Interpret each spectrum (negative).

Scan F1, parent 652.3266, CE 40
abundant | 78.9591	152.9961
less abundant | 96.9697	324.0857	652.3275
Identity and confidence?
C33H51NO10P-; most likely C33H52NO10P as [M-H]-. No structure assigned. Likely class: Glycerophospholipids. Estimated probability 0.99. Eluted at 9.5 min.
Annotated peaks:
- 652.3275 = precursor
- 324.0857 = C11H19NO8P-
- 152.9961 = C3H6O5P-
- 96.9697 = H2O4P-
- 78.9591 = O3P-
Ranked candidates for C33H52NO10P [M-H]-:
- CCC=CCC=CCC=CCC=CCC=CCC=CCCC(=O)OCC(O)COP(=O)(O)OCC(NC(=O)CCCC)C(=O)O: 26%
- CCC=CCC=CCC=CCC=CCC=CCC=CCCC(=O)NC(COP(=O)(O)OCC(O)COC(=O)CCCC)C(=O)O: 4%
- not listed: 70%

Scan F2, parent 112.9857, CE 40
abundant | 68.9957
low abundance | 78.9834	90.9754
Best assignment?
[M-H]- of C2HF3O2; best candidate, uncertain: Trifluoroacetic acid, O=C(O)C(F)(F)F. Likely class: Carboxylic acids and derivatives. Estimated probability 0.60. Eluted at 8.3 min.
Annotated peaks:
- 68.9957 = CF3-
Ranked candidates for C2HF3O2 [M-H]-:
- Trifluoroacetic acid, O=C(O)C(F)(F)F: 60%
- 2,2-difluoro-2-hydroxyacetyl fluoride, O=C(F)C(O)(F)F: 11%
- difluoromethyl carbonofluoridate, O=C(F)OC(F)F: 5%
- not listed: 24%

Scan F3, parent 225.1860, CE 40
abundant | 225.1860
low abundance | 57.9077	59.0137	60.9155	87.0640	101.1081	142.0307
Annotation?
C14H25O2-; most likely C14H26O2 as [M-H]-. No structure assigned. Eluted at 9.4 min.

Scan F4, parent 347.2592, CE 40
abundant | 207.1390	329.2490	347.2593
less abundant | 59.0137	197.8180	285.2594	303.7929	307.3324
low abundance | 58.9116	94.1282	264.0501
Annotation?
C22H35O3-; most likely C22H36O3 as [M-H]-. No structure assigned. Likely class: Fatty Acyls. Estimated probability 0.95. The spectrum may be mixed. Eluted at 9.5 min.
Annotated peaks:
- 347.2593 = precursor
- 329.2490 = C22H33O2-
- 285.2594 = C21H33-
- 207.1390 = C13H19O2-
- 59.0137 = C2H3O2-

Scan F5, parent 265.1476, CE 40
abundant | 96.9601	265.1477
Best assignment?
Likely Dodecyl sulfate, CCCCCCCCCCCCOS(=O)(=O)O or a close isomer (C12H26O4S, [M-H]-). Likely class: Organic sulfuric acids and derivatives. Estimated probability 0.80. Eluted at 8.9 min.
Annotated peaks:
- 265.1477 = precursor
- 96.9601 = HO4S-
Ranked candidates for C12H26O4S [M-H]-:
- Dodecyl sulfate, CCCCCCCCCCCCOS(=O)(=O)O: 80%
- not listed: 20%

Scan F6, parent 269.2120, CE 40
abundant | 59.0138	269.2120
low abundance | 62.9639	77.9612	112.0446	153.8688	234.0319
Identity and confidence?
Best ion formula, uncertain: C16H29O3-. Estimated probability 0.80. Eluted at 9.3 min.
Annotated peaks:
- 269.2120 = precursor
- 59.0138 = C2H3O2-

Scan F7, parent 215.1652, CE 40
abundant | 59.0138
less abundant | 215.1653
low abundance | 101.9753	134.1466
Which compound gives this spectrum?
[M-H]- of C12H24O3; a weak lead is 3-hydroxylauric acid, CCCCCCCCCC(O)CC(=O)O or something close to it. Estimated probability 0.52. Eluted at 8.2 min.
Annotated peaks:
- 215.1653 = precursor
- 59.0138 = C2H3O2-
Ranked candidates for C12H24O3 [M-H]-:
- 3-hydroxylauric acid, CCCCCCCCCC(O)CC(=O)O: 48%
- not listed: 52%

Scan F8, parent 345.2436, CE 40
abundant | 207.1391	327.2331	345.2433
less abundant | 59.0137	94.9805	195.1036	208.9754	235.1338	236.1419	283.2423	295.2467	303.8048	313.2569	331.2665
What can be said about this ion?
Tentatively the lipid FA 22:5;O (C22H34O3, [M-H]-). Estimated probability 0.51. Eluted at 9.3 min.
Annotated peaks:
- 345.2433 = precursor
- 327.2331 = C22H31O2-
- 283.2423 = C21H31-
- 235.1338 = C14H19O3-
- 207.1391 = C13H19O2-
- 195.1036 = C11H15O3-
- 59.0137 = C2H3O2-

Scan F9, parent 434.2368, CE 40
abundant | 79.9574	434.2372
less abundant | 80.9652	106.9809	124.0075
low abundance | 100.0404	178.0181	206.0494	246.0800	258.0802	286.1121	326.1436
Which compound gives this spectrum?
Tentatively the lipid FA 22:6 amide of taurine (C24H37NO4S, [M-H]-). Estimated probability 0.78. Eluted at 9.5 min.
Annotated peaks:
- 434.2372 = precursor
- 124.0075 = C2H6NO3S-
- 106.9809 = C2H3O3S-
- 80.9652 = HO3S-

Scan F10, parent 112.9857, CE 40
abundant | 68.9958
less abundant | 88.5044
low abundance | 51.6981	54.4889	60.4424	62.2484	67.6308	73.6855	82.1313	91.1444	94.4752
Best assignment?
[M-H]- of C2HF3O2, probably Trifluoroacetic acid, O=C(O)C(F)(F)F. Likely class: Carboxylic acids and derivatives. A better scan would help confirm this. Estimated probability 0.76. Eluted at 9.1 min.
Annotated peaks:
- 68.9958 = CF3-
Ranked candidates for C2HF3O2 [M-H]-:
- Trifluoroacetic acid, O=C(O)C(F)(F)F: 76%
- not listed: 24%

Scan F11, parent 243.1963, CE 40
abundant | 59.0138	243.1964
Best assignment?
[M-H]- of C14H28O3; a weak lead is hydroxytetradecanoate, CCCCCCCCCCCC(O)CC(=O)O or something close to it. Likely class: Fatty Acyls. Estimated probability 0.67. Eluted at 9.0 min.
Annotated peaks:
- 243.1964 = precursor
- 59.0138 = C2H3O2-
Ranked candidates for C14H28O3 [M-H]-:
- hydroxytetradecanoate, CCCCCCCCCCCC(O)CC(=O)O: 67%
- not listed: 33%

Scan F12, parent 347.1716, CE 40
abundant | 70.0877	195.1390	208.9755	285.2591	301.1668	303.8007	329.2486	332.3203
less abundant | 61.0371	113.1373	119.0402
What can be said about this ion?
Best ion formula, uncertain: C16H27O8-. Eluted at 9.4 min.

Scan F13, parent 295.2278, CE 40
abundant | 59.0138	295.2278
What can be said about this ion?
Best ion formula, uncertain: C18H31O3-. A better scan would help confirm this. Estimated probability 0.80. Eluted at 9.4 min.
Annotated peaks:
- 295.2278 = precursor
- 59.0138 = C2H3O2-

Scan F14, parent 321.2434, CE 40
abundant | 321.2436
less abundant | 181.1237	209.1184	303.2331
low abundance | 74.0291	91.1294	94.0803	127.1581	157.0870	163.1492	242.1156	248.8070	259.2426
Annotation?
Likely the lipid FA 20:3;O (C20H34O3, [M-H]-). Estimated probability 0.81. Eluted at 9.3 min.
Annotated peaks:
- 321.2436 = precursor
- 303.2331 = C20H31O2-
- 259.2426 = C19H31-
- 209.1184 = C12H17O3-
- 181.1237 = C11H17O2-
- 163.1492 = C12H19-
- 157.0870 = C8H13O3-

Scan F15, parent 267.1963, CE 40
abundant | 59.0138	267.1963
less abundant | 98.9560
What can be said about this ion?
Tentatively the lipid FA 16:2;O (C16H28O3, [M-H]-). Estimated probability 0.60. Eluted at 8.9 min.
Annotated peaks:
- 267.1963 = precursor
- 59.0138 = C2H3O2-

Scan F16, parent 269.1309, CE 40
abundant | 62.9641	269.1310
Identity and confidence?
Best ion formula, uncertain: C14H22O3P-. Estimated probability 0.60. Eluted at 8.2 min.

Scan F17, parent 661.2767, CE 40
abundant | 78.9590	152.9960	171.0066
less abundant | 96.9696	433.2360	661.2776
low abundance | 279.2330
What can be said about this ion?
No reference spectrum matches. Candidate ion formulas, none certain: C34H46O11P- (84% of fragment height). The first would be C34H47O11P as [M-H]-. If C34H46O11P-: main product ions: 433.2360 C21H38O7P-, 279.2330 C18H31O2-, 171.0066 C3H8O6P-, 152.9960 C3H6O5P-, 96.9696 H2O4P-, 78.9590 O3P-. Eluted at 9.2 min.

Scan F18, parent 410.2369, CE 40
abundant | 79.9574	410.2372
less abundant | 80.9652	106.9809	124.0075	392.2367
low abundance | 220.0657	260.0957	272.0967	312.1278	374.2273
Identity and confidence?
Tentatively the lipid FA 20:4 amide of taurine (C22H37NO4S, [M-H]-). Estimated probability 0.50. Eluted at 9.5 min.
Annotated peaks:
- 410.2372 = precursor
- 124.0075 = C2H6NO3S-
- 106.9809 = C2H3O3S-
- 80.9652 = HO3S-

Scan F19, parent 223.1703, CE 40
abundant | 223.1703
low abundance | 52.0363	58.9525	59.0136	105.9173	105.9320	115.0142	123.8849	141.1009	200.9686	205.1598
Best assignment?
Likely the lipid FA 14:2 (C14H24O2, [M-H]-). Estimated probability 0.72. Eluted at 9.1 min.
Annotated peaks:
- 223.1703 = precursor
- 205.1598 = C14H21O-
- 59.0136 = C2H3O2-

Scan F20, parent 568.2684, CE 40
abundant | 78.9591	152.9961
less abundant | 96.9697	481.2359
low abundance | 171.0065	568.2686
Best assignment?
Tentatively the lipid LPS 22:6 (C28H44NO9P, [M-H]-). Estimated probability 0.55. Eluted at 9.5 min.
Annotated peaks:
- 568.2686 = precursor
- 481.2359 = C25H38O7P-
- 152.9961 = C3H6O5P-
- 96.9697 = H2O4P-
- 78.9591 = O3P-

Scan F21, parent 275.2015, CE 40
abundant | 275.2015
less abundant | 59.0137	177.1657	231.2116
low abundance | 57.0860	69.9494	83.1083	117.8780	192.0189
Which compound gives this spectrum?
Tentatively the lipid FA 18:4 (C18H28O2, [M-H]-). Eluted at 9.6 min.

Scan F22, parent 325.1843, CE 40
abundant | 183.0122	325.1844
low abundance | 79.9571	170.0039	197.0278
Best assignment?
[M-H]- of C18H30O3S; a weak lead is 4-dodecan-6-ylbenzenesulfonic acid, CCCCCCC(CCCCC)c1ccc(S(=O)(=O)O)cc1 or something close to it. Likely class: Benzene and substituted derivatives. Estimated probability 0.52. Eluted at 9.4 min.
Annotated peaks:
- 325.1844 = precursor
- 183.0122 = C8H7O3S-
Ranked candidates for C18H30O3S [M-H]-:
- 4-dodecan-3-ylbenzenesulfonic acid, CCCCCCCCCC(CC)c1ccc(S(=O)(=O)O)cc1: 30%
- 4-dodecan-2-ylbenzenesulfonic acid, CCCCCCCCCCC(C)c1ccc(S(=O)(=O)O)cc1: 9%
- 4-dodecan-6-ylbenzenesulfonic acid, CCCCCCC(CCCCC)c1ccc(S(=O)(=O)O)cc1: 3%
- 4-(4,6,8-trimethylnonan-3-yl)benzenesulfonic acid, CCC(c1ccc(S(=O)(=O)O)cc1)C(C)CC(C)CC(C)C: 3%
- not listed: 55%

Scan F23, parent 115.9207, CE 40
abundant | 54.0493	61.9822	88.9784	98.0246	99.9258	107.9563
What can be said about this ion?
Reads as inorganic or metal-containing ion. Estimated probability 0.65. Eluted at 8.8 min.

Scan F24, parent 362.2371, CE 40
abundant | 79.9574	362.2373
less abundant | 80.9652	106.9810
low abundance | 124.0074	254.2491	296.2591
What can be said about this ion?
Likely Tau-C16:0, CCCCCCCCCCCCCCCC(=O)NCCS(=O)(=O)O or a close isomer (C18H37NO4S, [M-H]-). Likely class: Fatty Acyls. Estimated probability 0.81. Eluted at 9.7 min.
Annotated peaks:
- 362.2373 = precursor
- 124.0074 = C2H6NO3S-
- 106.9810 = C2H3O3S-
- 80.9652 = HO3S-
Ranked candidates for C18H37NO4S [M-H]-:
- Tau-C16:0, CCCCCCCCCCCCCCCC(=O)NCCS(=O)(=O)O: 81%
- not listed: 19%

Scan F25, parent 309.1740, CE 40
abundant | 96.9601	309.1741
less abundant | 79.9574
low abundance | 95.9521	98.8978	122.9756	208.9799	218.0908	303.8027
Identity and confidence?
Likely C12-ae1s (tentative), CCCCCCCCCCCCOCCOS(=O)(=O)O or a close isomer (C14H30O5S, [M-H]-). Likely class: Organic sulfuric acids and derivatives. Estimated probability 0.81. Eluted at 9.2 min.
Annotated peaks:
- 309.1741 = precursor
- 122.9756 = C2H3O4S-
- 96.9601 = HO4S-
Ranked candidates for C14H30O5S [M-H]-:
- C12-ae1s (tentative), CCCCCCCCCCCCOCCOS(=O)(=O)O: 81%
- not listed: 19%

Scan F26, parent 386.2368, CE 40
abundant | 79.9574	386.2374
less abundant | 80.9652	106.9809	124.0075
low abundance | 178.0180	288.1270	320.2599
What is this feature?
Tentatively the lipid FA 18:2 amide of taurine (C20H37NO4S, [M-H]-). Estimated probability 0.61. Eluted at 9.5 min.
Annotated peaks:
- 386.2374 = precursor
- 178.0180 = C5H8NO4S-
- 124.0075 = C2H6NO3S-
- 106.9809 = C2H3O3S-
- 80.9652 = HO3S-

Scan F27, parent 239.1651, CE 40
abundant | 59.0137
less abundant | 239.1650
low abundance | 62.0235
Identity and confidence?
C14H23O3-; most likely C14H24O3 as [M-H]-. No structure assigned. Estimated probability 0.71. Eluted at 8.3 min.
Annotated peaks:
- 239.1650 = precursor
- 59.0137 = C2H3O2-

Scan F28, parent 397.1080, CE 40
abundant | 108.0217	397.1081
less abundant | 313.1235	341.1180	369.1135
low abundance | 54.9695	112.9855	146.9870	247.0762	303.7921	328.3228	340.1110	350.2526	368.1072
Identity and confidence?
C25H17O5-; most likely C25H18O5 as [M-H]-. No structure assigned. Estimated probability 0.78. Eluted at 8.4 min.
Annotated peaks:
- 397.1081 = precursor
- 369.1135 = C24H17O4-
- 341.1180 = C23H17O3-
- 313.1235 = C22H17O2-
- 247.0762 = C17H11O2-
- 108.0217 = C6H4O2-•
Ranked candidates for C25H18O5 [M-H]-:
- bis[4-(4-hydroxyphenoxy)phenyl]methanone, O=C(c1ccc(Oc2ccc(O)cc2)cc1)c1ccc(Oc2ccc(O)cc2)cc1: 25%
- not listed: 75%

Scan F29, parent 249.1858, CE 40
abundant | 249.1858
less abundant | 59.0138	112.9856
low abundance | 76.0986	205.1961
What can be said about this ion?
Best ion formula, uncertain: C16H25O2-. Eluted at 9.4 min.

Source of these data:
Species: Homo sapiens
Acquired on: Thermo Q Exactive HF-X Orbitrap
Method: reversed phase C18, negative mode
Material: monocytes (cultured cells)
Treatment: beta-glucan plus physiologic carbon sources
Sample metadata: sample source: Cultured cells; chromatography: Reversed phase; ACQUITY UPLC BEH C18 (100 x 2.1mm,1.7um)
Title: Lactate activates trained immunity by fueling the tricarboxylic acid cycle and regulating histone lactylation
